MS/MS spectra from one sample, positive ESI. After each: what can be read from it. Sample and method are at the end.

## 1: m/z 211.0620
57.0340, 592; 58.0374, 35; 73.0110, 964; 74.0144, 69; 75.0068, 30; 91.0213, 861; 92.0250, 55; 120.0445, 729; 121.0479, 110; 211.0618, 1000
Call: C10H12NO2S+; most likely C10H11NO2S as [M+H]+. No structure assigned. Class: Phenols. What was isolated is the M+1 isotope of that ion. (p = 0.92). It comes off at 3.5 min.

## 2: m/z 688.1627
60.0450, 75 C2H6NO+; 137.0237, 235 C7H5O3+ (*C(=O)c1cccc(O)c1O); 150.0550, 37; 157.0609, 42 C6H9N2O3+; 178.0502, 92 C9H8NO3+; 196.0605, 169 C9H10NO4+ (*C(CO)NC(=O)c1cccc(O)c1O); 206.0449, 79 C10H8NO4+; 224.0557, 1000 C10H10NO5+; 225.0600, 35; 242.0683, 44
Call: [M+H]+ of C30H29N3O16, probably apo-Enterobactin, O=C(NC(COC(=O)C(COC(=O)C(CO)NC(=O)c1cccc(O)c1O)NC(=O)c1cccc(O)c1O)C(=O)O)c1cccc(O)c1O. Class: Peptidomimetics. (p = 0.71). It comes off at 3.6 min.
Chance of each structure for C30H29N3O16 [M+H]+: apo-Enterobactin, O=C(NC(COC(=O)C(COC(=O)C(CO)NC(=O)c1cccc(O)c1O)NC(=O)c1cccc(O)c1O)C(=O)O)c1cccc(O)c1O, p=71% | O=C(NC(CO)C(=O)N(C(=O)c1cccc(O)c1O)C(CO)C(=O)N(C(=O)c1cccc(O)c1O)C(CO)C(=O)O)c1cccc(O)c1O, p=6% | O=C(NC(CO)C(=O)OCC(NC(=O)c1cccc(O)c1O)C(=O)OC(=O)C(CO)NC(=O)c1cccc(O)c1O)c1cccc(O)c1O, p=5% | other, p=18%

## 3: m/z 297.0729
70.9953, 46 C3H3S+; 144.0479, 240 C6H10NOS+; 173.0712, 74 C10H9N2O+; 178.0354, 61 C6H12NOS2+; 190.0323, 1000 C10H8NOS+; 191.0356, 59; 207.0589, 48 C10H11N2OS+ loss of C3H6OS; 251.0851, 33; 297.0731, 455 C13H17N2O2S2+ (precursor)
Call: [M+H]+ of C13H16N2O2S2, probably OCC1CSC(C2CSC(c3ccccc3O)=N2)N1. Class: Phenols. (p = 0.77). It comes off at 3.6 min.
Chance of each structure for C13H16N2O2S2 [M+H]+: OCC1CSC(C2CSC(c3ccccc3O)=N2)N1, p=77% | other, p=23%

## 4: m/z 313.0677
90.0552, 205 C3H8NO2+; 142.0323, 169 C6H8NOS+; 147.1172, 126 C11H15+; 190.0324, 1000 C10H8NOS+; 208.0434, 131 C10H10NO2S+; 248.9019, 159; 266.9120, 99; 291.0381, 194; 295.0577, 506 C13H15N2O2S2+ loss of H2O; 313.0684, 108 C13H17N2O3S2+ (precursor)
Call: Best ion formula, uncertain: C13H17N2O3S2+. (p = 0.61). It comes off at 3.6 min.
Chance of each structure for C13H16N2O3S2 [M+H]+: CC1Cc2sc3nc(S(C)=O)n(C)c(=O)c3c2CC1O (in silico), p=13% | other, p=87%

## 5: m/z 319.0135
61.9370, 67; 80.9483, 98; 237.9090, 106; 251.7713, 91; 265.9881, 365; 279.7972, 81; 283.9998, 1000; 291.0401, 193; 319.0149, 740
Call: Tentative formulas, best first: C11H11O9S+ 0.10. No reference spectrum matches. It comes off at 3.6 min.

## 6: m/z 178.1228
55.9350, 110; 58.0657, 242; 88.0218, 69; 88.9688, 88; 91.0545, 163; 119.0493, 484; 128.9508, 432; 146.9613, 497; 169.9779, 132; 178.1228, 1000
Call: Composition C11H16NO+; not identified further. It comes off at 3.6 min.

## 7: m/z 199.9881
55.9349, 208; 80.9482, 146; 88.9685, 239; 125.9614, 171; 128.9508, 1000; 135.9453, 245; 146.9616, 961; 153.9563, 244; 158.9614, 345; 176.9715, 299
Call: Likely inorganic or metal-containing ion. (p = 0.80). It comes off at 3.7 min.

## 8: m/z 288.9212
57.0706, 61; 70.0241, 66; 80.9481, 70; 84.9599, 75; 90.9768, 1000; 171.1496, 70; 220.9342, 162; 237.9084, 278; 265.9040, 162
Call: Likely inorganic or metal-containing ion. (p = 0.80). It comes off at 3.7 min.

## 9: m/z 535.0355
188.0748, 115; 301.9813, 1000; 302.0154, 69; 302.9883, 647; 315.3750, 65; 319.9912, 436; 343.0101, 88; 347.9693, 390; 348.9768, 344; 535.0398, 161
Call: Likely inorganic or metal-containing ion. (p = 0.80). It comes off at 3.8 min.

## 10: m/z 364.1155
69.0340, 23 C4H5O+; 80.9482, 41; 87.0444, 22 C4H7O2+; 173.0741, 36 C7H13N2OS+; 181.8901, 19; 190.0322, 291 C10H8NOS+; 211.0898, 99 C10H15N2OS+; 228.9538, 20; 341.2395, 22; 364.1156, 1000 C17H22N3O2S2+ (precursor)
Call: C17H22N3O2S2+; most likely C17H21N3O2S2 as [M+H]+. No structure assigned. (p = 0.81). It comes off at 3.8 min.

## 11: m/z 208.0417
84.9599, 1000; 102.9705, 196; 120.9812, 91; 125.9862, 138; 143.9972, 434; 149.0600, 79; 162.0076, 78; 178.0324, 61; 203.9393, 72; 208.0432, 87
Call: Likely calcium adduct ion: CaC4H14N3O2S+. (p = 0.56). It comes off at 3.8 min.

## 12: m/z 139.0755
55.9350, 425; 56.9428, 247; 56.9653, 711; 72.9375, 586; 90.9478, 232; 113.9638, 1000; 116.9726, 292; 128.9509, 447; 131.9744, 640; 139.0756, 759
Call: C8H11O2+; most likely C8H10O2 as [M+H]+. No structure assigned. Some main peaks are unassigned, so the spectrum may be mixed. It comes off at 3.8 min.

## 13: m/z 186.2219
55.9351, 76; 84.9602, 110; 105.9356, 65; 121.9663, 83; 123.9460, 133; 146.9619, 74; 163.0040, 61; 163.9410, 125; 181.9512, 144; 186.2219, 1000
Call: Composition C12H28N+; not identified further. It comes off at 3.9 min.

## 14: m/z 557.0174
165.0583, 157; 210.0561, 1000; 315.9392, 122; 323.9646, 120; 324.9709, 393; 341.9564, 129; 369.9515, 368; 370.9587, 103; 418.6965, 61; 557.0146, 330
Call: Likely inorganic or metal-containing ion. (p = 0.80). It comes off at 4.0 min.

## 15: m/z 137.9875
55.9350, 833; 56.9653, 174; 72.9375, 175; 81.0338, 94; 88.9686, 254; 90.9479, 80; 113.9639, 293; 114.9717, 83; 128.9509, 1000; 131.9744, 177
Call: Likely inorganic or metal-containing ion. (p = 0.80). It comes off at 4.0 min.

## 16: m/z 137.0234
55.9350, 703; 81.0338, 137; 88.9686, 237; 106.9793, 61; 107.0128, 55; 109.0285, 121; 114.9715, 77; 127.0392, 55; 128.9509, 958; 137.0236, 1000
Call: Likely inorganic or metal-containing ion. (p = 0.80). It comes off at 4.0 min.

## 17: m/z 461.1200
150.0557, 111 C8H8NO2+; 156.8905, 71; 178.0504, 242 C9H8NO3+; 185.0839, 66; 190.8673, 76; 224.0559, 1000 C10H10NO5+; 238.0715, 747 C11H12NO5+; 239.0765, 98
Call: Best ion formula, uncertain: C21H21N2O10+. (p = 0.89). It comes off at 4.0 min.

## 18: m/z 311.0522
112.0219, 78 C5H6NS+; 114.0372, 67 C5H8NS+; 135.0443, 113 C8H7O2+; 154.0325, 53 C7H8NOS+; 158.0276, 243 C6H8NO2S+; 161.0960, 129 C11H13O+; 173.0712, 63 C10H9N2O+; 190.0325, 1000 C10H8NOS+; 191.0357, 59; 311.0523, 533 C13H15N2O3S2+ (precursor)
Call: [M+H]+ of C13H14N2O3S2, probably O=C(O)C1CSC(C2CSC(c3ccccc3O)=N2)N1. Class: Carboxylic acids and derivatives. (p = 0.74). It comes off at 4.0 min.
Chance of each structure for C13H14N2O3S2 [M+H]+: O=C(O)C1CSC(C2CSC(c3ccccc3O)=N2)N1, p=74% | other, p=26%

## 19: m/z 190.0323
70.9954, 709 C3H3S+; 120.0446, 208 C7H6NO+ loss of C3H2S; 149.0235, 39; 162.0375, 23; 163.0215, 70 C9H7OS+ loss of HCN; 190.0323, 1000 C10H8NOS+ (precursor)
Call: Best ion formula, uncertain: C10H8NOS+. (p = 0.84). It comes off at 4.1 min.

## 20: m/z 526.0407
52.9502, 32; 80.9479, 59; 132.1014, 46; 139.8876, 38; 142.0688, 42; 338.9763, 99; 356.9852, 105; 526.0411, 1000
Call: Likely inorganic or metal-containing ion. (p = 0.65). It comes off at 4.1 min.

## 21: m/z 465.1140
60.0449, 110 C2H6NO+; 89.9611, 32; 137.0231, 259 C7H5O3+; 146.9013, 36; 178.0505, 150 C9H8NO3+; 196.0605, 176 C9H10NO4+; 224.0559, 1000 C10H10NO5+; 225.0577, 68; 323.1267, 42; 409.9398, 44
Call: Tentatively 2,3-dihydroxy-N-benzoylserine dimer, O=C(NC(COC(=O)C(CO)NC(=O)c1cccc(O)c1O)C(=O)O)c1cccc(O)c1O or a related isomer (C20H20N2O11, [M+H]+). (p = 0.52). It comes off at 4.1 min.
Chance of each structure for C20H20N2O11 [M+H]+: 2,3-dihydroxy-N-benzoylserine dimer, O=C(NC(COC(=O)C(CO)NC(=O)c1cccc(O)c1O)C(=O)O)c1cccc(O)c1O, p=34% | other, p=66%

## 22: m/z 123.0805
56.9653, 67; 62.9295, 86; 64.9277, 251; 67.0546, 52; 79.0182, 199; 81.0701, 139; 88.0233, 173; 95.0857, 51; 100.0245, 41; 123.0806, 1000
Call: C8H11O+; most likely C8H10O as [M+H]+. No structure assigned. It comes off at 4.1 min.

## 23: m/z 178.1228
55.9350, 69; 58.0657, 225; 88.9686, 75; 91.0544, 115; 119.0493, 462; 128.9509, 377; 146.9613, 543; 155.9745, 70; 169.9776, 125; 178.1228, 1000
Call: Composition C11H16NO+; not identified further. It comes off at 4.2 min.

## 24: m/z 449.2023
69.0338, 1000 C4H5O+; 75.0407, 50; 80.9480, 100; 87.0443, 197 C4H7O2+; 155.0706, 262 C8H11O3+; 173.0813, 114 C8H13O4+; 250.8744, 55; 259.1195, 57; 306.8489, 56; 343.1441, 55
Call: [M+H]+ of C20H32O11, probably CC(O)CC(=O)OC(C)CC(=O)OC(C)CC(=O)OC(C)CC(=O)OC(C)CC(=O)O. Class: Carboxylic acids and derivatives. (p = 0.75). It comes off at 4.2 min.
Chance of each structure for C20H32O11 [M+H]+: CC(O)CC(=O)OC(C)CC(=O)OC(C)CC(=O)OC(C)CC(=O)OC(C)CC(=O)O, p=75% | other, p=25%

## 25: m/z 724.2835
74.0607, 215 C3H8NO+; 137.0235, 883 C7H5O3+; 141.1026, 280 C7H13N2O+; 159.1139, 154 C7H15N2O2+; 194.0814, 1000 C10H12NO3+; 210.0768, 125; 233.0929, 105 C12H13N2O3+; 277.1190, 251 C14H17N2O4+; 307.1790, 107; 487.2203, 299
Call: Best ion formula, uncertain: C35H42N5O12+. (p = 0.59). It comes off at 4.4 min.

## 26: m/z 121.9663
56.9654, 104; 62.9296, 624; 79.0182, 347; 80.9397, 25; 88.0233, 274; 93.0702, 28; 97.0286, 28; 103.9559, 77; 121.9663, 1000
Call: Mass differences fit H2O to 103.9559. Formula: undetermined. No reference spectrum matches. It comes off at 4.4 min.

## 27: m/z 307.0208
58.9956, 87 C2H3S+; 86.9901, 107 C3H3OS+; 105.0003, 42 C3H5O2S+; 141.9780, 36 C5H4NS2+; 203.0274, 338 C10H7N2OS+; 219.9888, 795 C10H6NOS2+ loss of C3H5NO2; 220.9912, 35; 229.0432, 71 C12H9N2OS+ loss of CH2O2S; 261.0154, 477 C12H9N2OS2+ loss of CH2O2; 307.0208, 1000 C13H11N2O3S2+ (precursor)
Call: Tentatively O=C(O)C1CSC(c2csc(-c3ccccc3O)n2)=N1 (C13H10N2O3S2, [M+H]+). Class: Carboxylic acids and derivatives. (p = 0.54). It comes off at 4.5 min.
Chance of each structure for C13H10N2O3S2 [M+H]+: O=C(O)C1CSC(c2csc(-c3ccccc3O)n2)=N1, p=54% | C=COc1ccc2nc(C3=NC(C(=O)O)CS3)sc2c1, p=6% | O=C(O)C1CSC(C=Cc2nc3ccc(O)cc3s2)=N1, p=3% | other, p=37%

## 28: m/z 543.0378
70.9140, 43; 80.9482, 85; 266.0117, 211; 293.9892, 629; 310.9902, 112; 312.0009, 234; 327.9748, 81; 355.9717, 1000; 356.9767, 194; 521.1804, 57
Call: Likely inorganic or metal-containing ion. (p = 0.80). It comes off at 4.7 min.

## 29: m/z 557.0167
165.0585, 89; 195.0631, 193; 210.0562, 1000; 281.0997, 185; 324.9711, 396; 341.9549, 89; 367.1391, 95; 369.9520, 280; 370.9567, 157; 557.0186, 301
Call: Likely inorganic or metal-containing ion. (p = 0.80). It comes off at 4.7 min.

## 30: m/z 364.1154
70.9953, 49 C3H3S+; 123.0917, 64 C7H11N2+; 141.1025, 35 C7H13N2O+; 173.0744, 115 C7H13N2OS+; 190.0322, 795 C10H8NOS+; 200.0745, 40 C9H14NO2S+; 211.0900, 238 C10H15N2OS+; 212.0734, 40 C10H14NO2S+; 245.0771, 52 C10H17N2OS2+; 364.1152, 1000 C17H22N3O2S2+ (precursor)
Call: C17H22N3O2S2+; most likely C17H21N3O2S2 as [M+H]+. No structure assigned. (p = 0.83). It comes off at 4.7 min.

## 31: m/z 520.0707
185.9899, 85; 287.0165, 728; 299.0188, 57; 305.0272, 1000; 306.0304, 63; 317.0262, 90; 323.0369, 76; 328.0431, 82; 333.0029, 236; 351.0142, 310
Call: Tentative formulas, best first: C21H23NNaO9S2+ 0.55. Top candidate: [M+Na]+ of C21H23NO9S2. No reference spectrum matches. It comes off at 4.7 min.

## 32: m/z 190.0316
70.9954, 883 C3H3S+; 120.0445, 242 C7H6NO+ loss of C3H2S; 149.0236, 94; 163.0215, 69 C9H7OS+ loss of HCN; 166.9430, 37; 190.0322, 1000 C10H8NOS+ (precursor)
Call: Tentatively Aeruginol, OCc1csc(-c2ccccc2O)n1 or a related isomer (C10H9NO2S, [M+H-H2O]+). (p = 0.51). It comes off at 4.7 min.
Chance of each structure for C10H9NO2S [M+H-H2O]+: Aeruginol, OCc1csc(-c2ccccc2O)n1, p=45% | other, p=55%

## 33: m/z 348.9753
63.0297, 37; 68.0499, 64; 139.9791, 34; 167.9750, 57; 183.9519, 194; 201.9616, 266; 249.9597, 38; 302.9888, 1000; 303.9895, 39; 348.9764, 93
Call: Tentative formulas, best first: C13H10BrN4OS+ 0.10. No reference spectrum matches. It comes off at 4.7 min.

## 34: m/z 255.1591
57.0704, 111 C4H9+; 109.1012, 204 C8H13+; 137.0961, 82 C9H13O+; 139.0754, 110 C8H11O2+; 149.1327, 142 C11H17+; 151.1482, 134 C11H19+; 167.1431, 99 C11H19O+ loss of C3H4O3; 195.1381, 1000 C12H19O2+ loss of C2H4O2; 196.1413, 69; 255.1588, 101 C14H23O4+ (precursor)
Call: C14H23O4+; most likely C14H22O4 as [M+H]+. No structure assigned. (p = 0.90). It comes off at 4.7 min.

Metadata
Mass spectrometer: Q Exactive
Run type: standard
Treatment: iron added
Title: Cheese culture extracts 20190516
